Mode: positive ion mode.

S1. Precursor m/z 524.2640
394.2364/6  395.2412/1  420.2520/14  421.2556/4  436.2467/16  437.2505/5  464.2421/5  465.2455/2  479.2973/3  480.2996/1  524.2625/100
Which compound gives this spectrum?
Tentative composition C30H38NO7+. Retention 6.9 min.
Fragment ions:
m/z 394.2364 C25H32NO3+
m/z 420.2520 C27H34NO3+
m/z 436.2467 C27H34NO4+
m/z 464.2421 C28H34NO5+
m/z 524.2625 C30H38NO7+ precursor

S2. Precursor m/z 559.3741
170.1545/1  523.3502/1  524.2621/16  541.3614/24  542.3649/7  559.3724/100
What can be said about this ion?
Tentative composition C32H51N2O6+. This scan alone may not settle the call. Retention 6.9 min.
Fragment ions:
m/z 541.3614 C32H49N2O5+
m/z 559.3724 C32H51N2O6+ precursor

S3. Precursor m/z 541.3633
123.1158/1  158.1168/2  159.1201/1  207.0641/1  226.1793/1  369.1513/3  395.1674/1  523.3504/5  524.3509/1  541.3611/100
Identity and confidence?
Tentative composition C32H49N2O5+. Retention 7.0 min.
Fragment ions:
m/z 123.1158 C9H15+
m/z 158.1168 C8H16NO2+
m/z 207.0641 C11H11O4+
m/z 226.1793 C13H24NO2+
m/z 523.3504 C32H47N2O4+
m/z 541.3611 C32H49N2O5+ precursor
Chance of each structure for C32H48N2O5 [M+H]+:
13% COc1cc(C=NNC(=O)CCC(C)C2CCC3C4C(O)CC5CC(O)CCC5(C)C4CCC23C)ccc1O
87% other

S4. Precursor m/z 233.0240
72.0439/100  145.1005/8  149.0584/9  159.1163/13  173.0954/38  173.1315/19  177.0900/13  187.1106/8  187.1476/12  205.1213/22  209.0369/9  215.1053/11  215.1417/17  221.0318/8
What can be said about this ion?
Likely Diuron, CN(C)C(=O)Nc1ccc(Cl)c(Cl)c1 (C9H10Cl2N2O, [M+H]+). Retention 7.0 min.

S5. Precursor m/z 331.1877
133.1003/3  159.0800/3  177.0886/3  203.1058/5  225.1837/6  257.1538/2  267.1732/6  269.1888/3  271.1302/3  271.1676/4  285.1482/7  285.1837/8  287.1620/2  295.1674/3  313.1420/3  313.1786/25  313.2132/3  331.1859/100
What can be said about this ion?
Tentative composition C18H28NaO4+. This scan alone may not settle the call. Retention 7.0 min.

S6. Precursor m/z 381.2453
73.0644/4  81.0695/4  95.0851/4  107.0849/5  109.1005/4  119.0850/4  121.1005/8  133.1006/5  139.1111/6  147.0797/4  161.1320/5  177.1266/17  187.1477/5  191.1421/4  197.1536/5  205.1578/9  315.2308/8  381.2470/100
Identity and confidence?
Candidate ion formulas, none certain: C22H37O3S+ (score 0.83, explains 95%). Assuming C22H37O3S+: fragment formulas: 315.2308 C21H31O2+, 205.1578 C14H21O+, 197.1536 C12H21O2+, 191.1421 C13H19O+, 187.1477 C14H19+, 177.1266 C12H17O+, 161.1320 C12H17+, 147.0797 C10H11O+, 139.1111 C9H15O+, 133.1006 C10H13+, 121.1005 C9H13+, 119.0850 C9H11+, 109.1005 C8H13+, 107.0849 C8H11+, 95.0851 C7H11+, 81.0695 C6H9+, 73.0644 C4H9O+. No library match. Retention 7.0 min.

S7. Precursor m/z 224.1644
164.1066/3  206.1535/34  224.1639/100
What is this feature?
Likely formula C13H21NO2 ([M+H]+, ion C13H22NO2+). Retention 7.1 min.
Fragment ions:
m/z 164.1066 C10H14NO+
m/z 206.1535 C13H20NO+
m/z 224.1639 C13H22NO2+ precursor

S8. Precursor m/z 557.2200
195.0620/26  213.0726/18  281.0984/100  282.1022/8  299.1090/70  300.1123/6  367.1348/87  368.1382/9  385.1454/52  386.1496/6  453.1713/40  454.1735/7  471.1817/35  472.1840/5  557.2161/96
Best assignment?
Likely CC(O)CC(=O)OC(C)CC(=O)OC(C)CC(=O)OC(C)CC(=O)OC(C)CC(=O)OC(C)CC(=O)O (C24H38O13, [M+Na]+). Retention 7.1 min.
Fragment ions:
m/z 195.0620 C8H12NaO4+
m/z 213.0726 C8H14NaO5+
m/z 281.0984 C12H18NaO6+
m/z 299.1090 C12H20NaO7+
m/z 367.1348 C16H24NaO8+
m/z 385.1454 C16H26NaO9+
m/z 453.1713 C20H30NaO10+
m/z 471.1817 C20H32NaO11+
m/z 557.2161 C24H38NaO13+ precursor
Chance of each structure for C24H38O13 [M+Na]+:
79% CC(O)CC(=O)OC(C)CC(=O)OC(C)CC(=O)OC(C)CC(=O)OC(C)CC(=O)OC(C)CC(=O)O
21% other

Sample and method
Source given for the study: environmental samples
Instrument: LTQ Orbitrap Elite
Extract: PPL solid-phase extraction
Latitude and longitude as deposited: 32.58 N, 117.14 W
Material: seawater or river water
Site: Imperial Beach
Method: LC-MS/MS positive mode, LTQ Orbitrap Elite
Setting: pier ocean water
Title: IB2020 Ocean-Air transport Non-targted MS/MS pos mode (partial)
